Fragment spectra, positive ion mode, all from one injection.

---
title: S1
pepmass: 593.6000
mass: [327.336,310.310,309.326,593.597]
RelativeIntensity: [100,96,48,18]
annotation: ["C20H43N2O+","C20H40NO+","C20H41N2+","precursor"]
[M+H]+ of C38H76N2O2; a weak lead is CCCCCCCCCCCCCCCCCC(=O)NCCNC(=O)CCCCCCCCCCCCCCCCC or something close to it. Estimated probability 0.52. Retention time: 3788 s.
Ranked candidates for C38H76N2O2 [M+H]+: CCCCCCCCCCCCCCCCCC(=O)NCCNC(=O)CCCCCCCCCCCCCCCCC 0.43 | none of these 0.57

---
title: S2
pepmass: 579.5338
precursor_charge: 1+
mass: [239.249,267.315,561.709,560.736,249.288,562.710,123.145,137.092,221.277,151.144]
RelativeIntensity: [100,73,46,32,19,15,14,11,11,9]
The ion is C37H71O4+. This scan alone may not settle the call. Retention time: 3821 s.

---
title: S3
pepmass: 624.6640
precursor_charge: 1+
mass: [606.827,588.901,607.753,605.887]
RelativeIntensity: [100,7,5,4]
Likely inorganic or metal-containing ion. This scan alone may not settle the call. Estimated probability 0.78. Retention time: 3810 s.

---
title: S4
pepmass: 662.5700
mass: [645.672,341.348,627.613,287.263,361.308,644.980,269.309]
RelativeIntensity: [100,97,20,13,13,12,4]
The ion is C41H76NO5+. This scan alone may not settle the call. Some main peaks are unassigned, so the spectrum may be mixed. Retention time: 3738 s.

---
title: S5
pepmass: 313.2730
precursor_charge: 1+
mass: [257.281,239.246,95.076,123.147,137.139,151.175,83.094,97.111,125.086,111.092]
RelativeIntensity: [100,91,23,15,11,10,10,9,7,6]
Ion formula probably C19H37O3+. Some main peaks are unassigned, so the spectrum may be mixed. Retention time: 3828 s.

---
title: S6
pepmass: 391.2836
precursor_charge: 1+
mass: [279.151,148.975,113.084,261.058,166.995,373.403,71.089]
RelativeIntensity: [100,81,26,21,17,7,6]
Ion formula probably C24H39O4+. This scan alone may not settle the call. Some main peaks are unassigned, so the spectrum may be mixed. Retention time: 3829 s.

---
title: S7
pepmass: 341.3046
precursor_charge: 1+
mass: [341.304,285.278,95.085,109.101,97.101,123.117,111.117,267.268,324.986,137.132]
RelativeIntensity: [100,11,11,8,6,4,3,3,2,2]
annotation: ["precursor","C18H37O2+","C7H11+","C8H13+","C7H13+","C9H15+","C8H15+","C18H35O+",null,"C10H17+"]
Probably MG 18:0, C21H42O4, as [M+H-H2O]+. Estimated probability 0.83. Retention time: 3828 s.

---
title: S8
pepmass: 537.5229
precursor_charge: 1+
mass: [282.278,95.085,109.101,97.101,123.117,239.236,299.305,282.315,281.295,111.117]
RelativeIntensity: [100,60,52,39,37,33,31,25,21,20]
Small ions: 123.117 C9H15+, 111.117 C8H15+, 109.101 C8H13+, 97.101 C7H13+, 95.085 C7H11+. Retention time: 3830 s.

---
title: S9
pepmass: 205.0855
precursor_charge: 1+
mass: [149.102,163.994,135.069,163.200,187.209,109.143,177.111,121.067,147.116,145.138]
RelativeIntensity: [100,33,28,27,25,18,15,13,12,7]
The ion is C12H13O3+. This scan alone may not settle the call. Some main peaks are unassigned, so the spectrum may be mixed. Retention time: 3796 s.

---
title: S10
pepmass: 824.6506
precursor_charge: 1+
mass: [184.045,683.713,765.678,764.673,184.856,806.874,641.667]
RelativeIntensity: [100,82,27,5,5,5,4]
Ion formula probably C48H91NO7P+. This scan alone may not settle the call. Retention time: 3769 s.

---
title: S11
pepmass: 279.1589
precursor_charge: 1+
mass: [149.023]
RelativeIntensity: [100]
annotation: ["C8H5O3+"]
C16H23O4+; most likely C16H22O4 as [M+H]+. No structure assigned. This scan alone may not settle the call. Estimated probability 0.92. Retention time: 3819 s.
Ranked candidates for C16H22O4 [M+H]+: Dibutyl phthalate, CCCCOC(=O)c1ccccc1C(=O)OCCCC 0.30 | Diisobutyl phthalate, CC(C)COC(=O)c1ccccc1C(=O)OCC(C)C 0.06 | MEHP, CCCCC(CC)COC(=O)c1ccccc1C(=O)O 0.04 | none of these 0.60

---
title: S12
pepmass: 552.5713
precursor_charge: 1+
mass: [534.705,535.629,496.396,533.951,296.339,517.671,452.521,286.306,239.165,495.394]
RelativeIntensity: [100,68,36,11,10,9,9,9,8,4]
Ion formula probably C36H74NO2+. Retention time: 3783 s.

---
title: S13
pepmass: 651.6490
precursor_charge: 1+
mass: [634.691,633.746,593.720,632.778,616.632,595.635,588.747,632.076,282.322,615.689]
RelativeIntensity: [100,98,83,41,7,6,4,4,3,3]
Ion formula probably C42H84NO3+. What was isolated is the M+1 isotope of that ion. Retention time: 3802 s.

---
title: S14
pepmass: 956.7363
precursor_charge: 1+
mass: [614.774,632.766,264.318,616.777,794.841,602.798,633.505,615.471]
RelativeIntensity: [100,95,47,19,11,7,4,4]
The ion is C54H102NO12+. This scan alone may not settle the call. Some main peaks are unassigned, so the spectrum may be mixed. Retention time: 3773 s.

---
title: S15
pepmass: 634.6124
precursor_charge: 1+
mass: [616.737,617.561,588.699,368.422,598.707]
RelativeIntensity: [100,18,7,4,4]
Likely inorganic or metal-containing ion. Estimated probability 0.80. Retention time: 3800 s.

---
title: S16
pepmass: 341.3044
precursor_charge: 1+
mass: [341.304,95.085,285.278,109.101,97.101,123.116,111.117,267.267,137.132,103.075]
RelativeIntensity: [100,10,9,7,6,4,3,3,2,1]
annotation: ["precursor","C7H11+","C18H37O2+","C8H13+","C7H13+","C9H15+","C8H15+","C18H35O+","C10H17+","C5H11O2+"]
C21H41O3+; most likely C21H40O3 as [M+H]+. No structure assigned. Estimated probability 0.71. Retention time: 3750 s.

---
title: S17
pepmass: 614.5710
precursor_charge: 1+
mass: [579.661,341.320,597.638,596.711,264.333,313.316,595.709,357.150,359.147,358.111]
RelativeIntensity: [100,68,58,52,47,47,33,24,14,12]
Ion formula probably C37H76NO5+. This scan alone may not settle the call. Some main peaks are unassigned, so the spectrum may be mixed. Retention time: 3820 s.

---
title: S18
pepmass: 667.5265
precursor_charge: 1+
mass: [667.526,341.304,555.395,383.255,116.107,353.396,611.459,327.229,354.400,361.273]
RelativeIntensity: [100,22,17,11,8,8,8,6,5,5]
annotation: ["precursor","C21H41O3+",null,"C23H36NaO3+",null,null,"C37H64NaO5+",null,null,null]
C41H72NaO5+; most likely C41H72O5 as [M+Na]+. No structure assigned. Estimated probability 0.96. Retention time: 3751 s.

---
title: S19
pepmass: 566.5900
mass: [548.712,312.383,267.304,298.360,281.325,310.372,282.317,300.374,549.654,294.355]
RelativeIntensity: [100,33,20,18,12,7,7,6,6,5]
The ion is C37H76NO2+. This scan alone may not settle the call. Retention time: 3790 s.

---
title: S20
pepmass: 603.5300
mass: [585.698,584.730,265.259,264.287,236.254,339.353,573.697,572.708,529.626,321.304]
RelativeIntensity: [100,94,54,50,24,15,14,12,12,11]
The ion is C39H71O4+. This scan alone may not settle the call. Some main peaks are unassigned, so the spectrum may be mixed. Retention time: 3739 s.

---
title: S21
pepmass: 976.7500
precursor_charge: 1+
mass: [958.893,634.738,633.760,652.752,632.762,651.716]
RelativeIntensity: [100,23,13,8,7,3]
Ion formula probably C54H104NO13+. What was isolated is the M+2 isotope of that ion. Retention time: 3772 s.

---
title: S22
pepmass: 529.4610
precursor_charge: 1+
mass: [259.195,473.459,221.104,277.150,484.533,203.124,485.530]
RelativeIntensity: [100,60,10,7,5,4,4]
The ion is C35H61O3+. This scan alone may not settle the call. Some main peaks are unassigned, so the spectrum may be mixed. Retention time: 3822 s.

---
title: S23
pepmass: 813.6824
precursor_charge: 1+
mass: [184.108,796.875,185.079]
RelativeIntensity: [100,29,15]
annotation: ["C6H19NO3P+",null,null]
Tentatively the lipid SM 42:2;O2 (C47H93N2O6P, [M+H]+). This scan alone may not settle the call. Estimated probability 0.66. Retention time: 3777 s.

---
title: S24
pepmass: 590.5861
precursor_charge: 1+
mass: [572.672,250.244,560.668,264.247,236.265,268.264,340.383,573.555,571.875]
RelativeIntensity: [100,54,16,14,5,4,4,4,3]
The ion is C39H76NO2+. This scan alone may not settle the call. Some main peaks are unassigned, so the spectrum may be mixed. Retention time: 3803 s.

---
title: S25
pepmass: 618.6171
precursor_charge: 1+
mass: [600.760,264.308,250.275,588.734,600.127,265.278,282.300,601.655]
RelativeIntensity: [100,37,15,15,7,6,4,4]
The ion is C41H80NO2+. This scan alone may not settle the call. Some main peaks are unassigned, so the spectrum may be mixed. Retention time: 3791 s.

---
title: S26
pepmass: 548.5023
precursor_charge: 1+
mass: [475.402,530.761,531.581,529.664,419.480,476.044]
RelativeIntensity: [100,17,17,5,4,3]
Ion formula probably C35H66NO3+. This scan alone may not settle the call. Retention time: 3768 s.

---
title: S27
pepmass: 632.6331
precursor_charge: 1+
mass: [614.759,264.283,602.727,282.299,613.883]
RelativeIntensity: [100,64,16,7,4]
The ion is C42H82NO2+. This scan alone may not settle the call. Some main peaks are unassigned, so the spectrum may be mixed. Retention time: 3781 s.

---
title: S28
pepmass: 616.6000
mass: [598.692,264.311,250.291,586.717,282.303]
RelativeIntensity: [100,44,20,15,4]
The ion is C41H78NO2+. This scan alone may not settle the call. Some main peaks are unassigned, so the spectrum may be mixed. Retention time: 3795 s.

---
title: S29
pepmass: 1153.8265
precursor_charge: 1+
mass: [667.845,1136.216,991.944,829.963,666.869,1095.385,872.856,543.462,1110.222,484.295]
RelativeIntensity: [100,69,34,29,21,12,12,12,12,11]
Ion formula probably C60H117N2O18+. This ion alone may not settle the call. Retention time: 3742 s.

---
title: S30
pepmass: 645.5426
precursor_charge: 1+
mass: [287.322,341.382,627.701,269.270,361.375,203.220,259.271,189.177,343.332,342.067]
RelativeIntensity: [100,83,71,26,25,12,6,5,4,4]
The ion is C41H73O5+. This scan alone may not settle the call. Some main peaks are unassigned, so the spectrum may be mixed. Retention time: 3743 s.

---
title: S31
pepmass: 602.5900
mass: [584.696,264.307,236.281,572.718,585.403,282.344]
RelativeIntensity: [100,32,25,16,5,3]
The ion is C40H76NO2+. This scan alone may not settle the call. Some main peaks are unassigned, so the spectrum may be mixed. Retention time: 3743 s.

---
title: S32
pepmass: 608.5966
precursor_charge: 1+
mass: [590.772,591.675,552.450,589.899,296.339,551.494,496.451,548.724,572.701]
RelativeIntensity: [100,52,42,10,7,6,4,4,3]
Ion formula probably C39H78NO3+. Retention time: 3805 s.

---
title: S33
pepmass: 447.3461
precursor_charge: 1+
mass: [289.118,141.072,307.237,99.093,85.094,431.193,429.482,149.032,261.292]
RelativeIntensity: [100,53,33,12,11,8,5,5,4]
Ion formula probably C28H47O4+. Some main peaks are unassigned, so the spectrum may be mixed. Retention time: 3755 s.

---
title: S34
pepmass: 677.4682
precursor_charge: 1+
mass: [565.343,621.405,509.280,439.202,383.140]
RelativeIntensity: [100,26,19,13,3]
annotation: ["C35H50O4P+","C39H58O4P+","C31H42O4P+","C26H32O4P+",null]
Ion formula probably C43H66O4P+. Estimated probability 0.52. Retention time: 3740 s.

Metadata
Sample origin: Homo sapiens
Acquired on: LTQ Orbitrap Velos
Time: 48 h
Treatment: icMERS-CoV infection
Material: primary lung fibroblasts
Method: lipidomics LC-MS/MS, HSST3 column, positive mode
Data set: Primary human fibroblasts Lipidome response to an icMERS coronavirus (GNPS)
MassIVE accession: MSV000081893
